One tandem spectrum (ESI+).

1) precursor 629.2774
70.0655, 70 C4H8N+
86.0966, 55 C5H12N+
89.0598, 30 C4H9O2+
116.0708, 24 C5H10NO2+
120.0809, 28 C8H10N+
126.0221, 62 C2H8NO3S+
133.0861, 14 C6H13O3+
136.0760, 28 C8H10NO+
147.0443, 36 C9H7O2+
161.0920, 34 C6H13N2O3+
177.0550, 22 C10H9O3+
258.1452, 100
307.2420, 16
478.2607, 28
ID: C26H49N2O11S2+; most likely C26H45NO11S2 as [M+NH4]+. No structure assigned. This scan alone may not settle the call. Confidence 0.82. Retention time: 177 s.

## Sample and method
Species: Mus musculus
Instrument: Q Exactive
This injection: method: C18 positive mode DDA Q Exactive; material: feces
Dataset: Maternal Infant Mouse Antibiotics
